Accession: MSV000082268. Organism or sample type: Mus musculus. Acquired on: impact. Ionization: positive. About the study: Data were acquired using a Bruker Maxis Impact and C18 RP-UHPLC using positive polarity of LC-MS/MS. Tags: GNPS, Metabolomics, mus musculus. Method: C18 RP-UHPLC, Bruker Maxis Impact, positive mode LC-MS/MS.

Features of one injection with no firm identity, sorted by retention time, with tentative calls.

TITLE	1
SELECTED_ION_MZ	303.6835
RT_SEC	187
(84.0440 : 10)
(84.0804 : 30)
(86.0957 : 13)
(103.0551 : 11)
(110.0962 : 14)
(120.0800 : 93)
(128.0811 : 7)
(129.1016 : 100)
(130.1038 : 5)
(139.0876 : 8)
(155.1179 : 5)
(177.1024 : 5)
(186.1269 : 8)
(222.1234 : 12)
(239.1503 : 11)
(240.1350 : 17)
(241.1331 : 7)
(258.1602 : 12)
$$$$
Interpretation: Low-mass fragments fit 86.0957 C5H12N+, 84.0804 C5H10N+. No formula scored well. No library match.

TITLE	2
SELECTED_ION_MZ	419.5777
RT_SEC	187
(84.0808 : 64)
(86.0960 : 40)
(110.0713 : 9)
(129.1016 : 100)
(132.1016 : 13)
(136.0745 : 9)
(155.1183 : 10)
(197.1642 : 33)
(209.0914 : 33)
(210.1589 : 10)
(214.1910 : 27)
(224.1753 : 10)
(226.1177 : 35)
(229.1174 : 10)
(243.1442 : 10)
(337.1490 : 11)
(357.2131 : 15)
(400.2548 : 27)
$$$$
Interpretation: Low-mass fragments fit 86.0960 C5H12N+, 84.0808 C5H10N+. No formula scored well. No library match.

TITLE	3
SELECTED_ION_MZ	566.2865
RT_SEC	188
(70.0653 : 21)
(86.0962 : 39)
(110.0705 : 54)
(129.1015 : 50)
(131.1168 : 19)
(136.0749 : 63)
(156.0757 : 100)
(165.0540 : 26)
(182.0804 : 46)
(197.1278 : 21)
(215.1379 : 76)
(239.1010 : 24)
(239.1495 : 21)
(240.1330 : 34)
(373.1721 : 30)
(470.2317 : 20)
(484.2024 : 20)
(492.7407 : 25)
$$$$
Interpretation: Low-mass fragments fit 86.0962 C5H12N+, 70.0653 C4H8N+. No formula scored well. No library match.

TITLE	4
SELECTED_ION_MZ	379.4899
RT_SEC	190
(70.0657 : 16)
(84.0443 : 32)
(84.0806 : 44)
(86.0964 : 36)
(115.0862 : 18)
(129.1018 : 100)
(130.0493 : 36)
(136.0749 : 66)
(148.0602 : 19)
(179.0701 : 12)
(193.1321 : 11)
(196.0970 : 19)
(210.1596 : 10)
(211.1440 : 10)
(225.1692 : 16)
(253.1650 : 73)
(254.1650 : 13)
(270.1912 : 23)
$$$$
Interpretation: Low-mass fragments fit 115.0862 C5H11N2O+, 86.0964 C5H12N+, 84.0806 C5H10N+, 70.0657 C4H8N+. No formula scored well. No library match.

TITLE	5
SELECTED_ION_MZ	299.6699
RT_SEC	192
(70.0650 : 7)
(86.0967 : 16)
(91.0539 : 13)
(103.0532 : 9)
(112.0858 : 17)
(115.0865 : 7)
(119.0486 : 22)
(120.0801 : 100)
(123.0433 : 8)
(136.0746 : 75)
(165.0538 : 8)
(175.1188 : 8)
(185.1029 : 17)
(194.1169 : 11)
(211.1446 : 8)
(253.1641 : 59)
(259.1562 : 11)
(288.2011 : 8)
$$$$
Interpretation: Low-mass fragments fit 86.0967 C5H12N+, 70.0650 C4H8N+. No formula scored well. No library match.

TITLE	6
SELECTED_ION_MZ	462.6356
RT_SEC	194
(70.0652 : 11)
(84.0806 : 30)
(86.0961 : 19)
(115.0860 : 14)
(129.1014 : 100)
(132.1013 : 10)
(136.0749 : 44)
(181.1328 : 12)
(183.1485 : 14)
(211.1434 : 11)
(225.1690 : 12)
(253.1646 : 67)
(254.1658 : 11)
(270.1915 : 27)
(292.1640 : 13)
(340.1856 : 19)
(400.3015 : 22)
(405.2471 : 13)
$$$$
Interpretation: Low-mass fragments fit 115.0860 C5H11N2O+, 86.0961 C5H12N+, 84.0806 C5H10N+, 70.0652 C4H8N+. No formula scored well. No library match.

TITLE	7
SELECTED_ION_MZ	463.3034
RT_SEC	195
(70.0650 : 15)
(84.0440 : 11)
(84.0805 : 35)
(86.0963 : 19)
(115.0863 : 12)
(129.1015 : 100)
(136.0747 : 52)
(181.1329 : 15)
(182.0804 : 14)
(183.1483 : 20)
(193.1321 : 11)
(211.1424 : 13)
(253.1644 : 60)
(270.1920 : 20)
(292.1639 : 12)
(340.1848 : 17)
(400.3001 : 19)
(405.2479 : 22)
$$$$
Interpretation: Low-mass fragments fit 115.0863 C5H11N2O+, 86.0963 C5H12N+, 84.0805 C5H10N+, 70.0650 C4H8N+. No formula scored well. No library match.

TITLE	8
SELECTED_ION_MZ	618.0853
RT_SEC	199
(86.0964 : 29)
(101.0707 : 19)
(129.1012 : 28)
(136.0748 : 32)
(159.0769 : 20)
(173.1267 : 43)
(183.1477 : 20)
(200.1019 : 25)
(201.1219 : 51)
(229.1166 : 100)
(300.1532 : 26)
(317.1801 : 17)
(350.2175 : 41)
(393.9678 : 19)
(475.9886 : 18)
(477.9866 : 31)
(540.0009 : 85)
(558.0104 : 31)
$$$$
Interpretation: Low-mass fragments fit 101.0707 C4H9N2O+, 86.0964 C5H12N+. No formula scored well. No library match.

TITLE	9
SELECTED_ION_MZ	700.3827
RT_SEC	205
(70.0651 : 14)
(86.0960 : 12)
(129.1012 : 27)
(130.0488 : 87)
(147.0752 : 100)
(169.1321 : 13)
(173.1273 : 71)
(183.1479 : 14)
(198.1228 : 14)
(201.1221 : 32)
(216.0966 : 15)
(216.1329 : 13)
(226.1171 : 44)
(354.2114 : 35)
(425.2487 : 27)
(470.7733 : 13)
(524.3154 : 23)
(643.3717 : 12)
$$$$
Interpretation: Low-mass fragments fit 86.0960 C5H12N+, 70.0651 C4H8N+. No formula scored well. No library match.

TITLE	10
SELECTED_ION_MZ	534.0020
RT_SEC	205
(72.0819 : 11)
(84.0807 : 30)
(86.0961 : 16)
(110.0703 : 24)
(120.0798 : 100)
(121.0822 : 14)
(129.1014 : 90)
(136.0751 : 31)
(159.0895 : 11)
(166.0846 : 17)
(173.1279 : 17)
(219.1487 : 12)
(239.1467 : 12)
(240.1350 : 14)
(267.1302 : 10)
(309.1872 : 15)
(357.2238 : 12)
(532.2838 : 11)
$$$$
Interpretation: Low-mass fragments fit 86.0961 C5H12N+, 84.0807 C5H10N+, 72.0819 C4H10N+. No formula scored well. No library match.

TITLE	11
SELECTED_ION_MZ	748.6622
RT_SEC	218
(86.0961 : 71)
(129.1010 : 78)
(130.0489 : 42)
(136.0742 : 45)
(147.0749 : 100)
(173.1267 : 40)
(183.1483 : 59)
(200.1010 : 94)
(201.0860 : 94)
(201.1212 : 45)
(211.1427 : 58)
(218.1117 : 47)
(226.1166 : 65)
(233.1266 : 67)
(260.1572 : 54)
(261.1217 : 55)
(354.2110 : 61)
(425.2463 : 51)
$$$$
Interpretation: Low-mass fragments fit 86.0961 C5H12N+. No formula scored well. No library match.

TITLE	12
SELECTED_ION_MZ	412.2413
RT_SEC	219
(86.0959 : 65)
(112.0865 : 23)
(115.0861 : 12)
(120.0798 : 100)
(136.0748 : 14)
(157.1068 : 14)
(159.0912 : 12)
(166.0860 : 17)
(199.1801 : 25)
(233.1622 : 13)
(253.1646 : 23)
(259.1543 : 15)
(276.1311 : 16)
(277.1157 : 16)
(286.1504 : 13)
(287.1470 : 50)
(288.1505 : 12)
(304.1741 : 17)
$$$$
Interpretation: Low-mass fragments fit 115.0861 C5H11N2O+, 86.0959 C5H12N+. No formula scored well. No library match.

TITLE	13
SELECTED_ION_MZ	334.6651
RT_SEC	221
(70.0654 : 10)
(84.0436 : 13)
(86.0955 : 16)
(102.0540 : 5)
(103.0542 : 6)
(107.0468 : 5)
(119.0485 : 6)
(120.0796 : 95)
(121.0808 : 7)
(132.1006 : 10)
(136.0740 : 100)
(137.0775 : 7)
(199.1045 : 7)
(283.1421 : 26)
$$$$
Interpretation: Low-mass fragments fit 103.0542 C8H7+, 102.0540 C4H8NO2+, 86.0955 C5H12N+, 70.0654 C4H8N+. No formula scored well. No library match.

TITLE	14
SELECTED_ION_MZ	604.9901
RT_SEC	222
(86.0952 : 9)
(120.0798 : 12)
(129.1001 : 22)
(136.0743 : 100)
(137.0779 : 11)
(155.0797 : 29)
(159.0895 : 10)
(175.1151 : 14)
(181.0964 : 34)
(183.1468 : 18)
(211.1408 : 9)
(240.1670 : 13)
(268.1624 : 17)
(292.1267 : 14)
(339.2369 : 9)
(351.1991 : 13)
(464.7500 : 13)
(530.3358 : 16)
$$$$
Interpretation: Low-mass fragments fit 86.0952 C5H12N+. No formula scored well. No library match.

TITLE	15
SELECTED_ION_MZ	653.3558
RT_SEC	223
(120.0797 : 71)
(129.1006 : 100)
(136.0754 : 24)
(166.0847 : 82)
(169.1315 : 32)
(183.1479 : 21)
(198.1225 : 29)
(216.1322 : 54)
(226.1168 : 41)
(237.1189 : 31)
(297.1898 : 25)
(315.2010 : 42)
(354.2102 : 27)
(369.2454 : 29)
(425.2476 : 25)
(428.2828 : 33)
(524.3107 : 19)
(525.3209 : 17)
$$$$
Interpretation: Neutral losses: C5H7NO3 to 524.3107. No formula scored well. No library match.
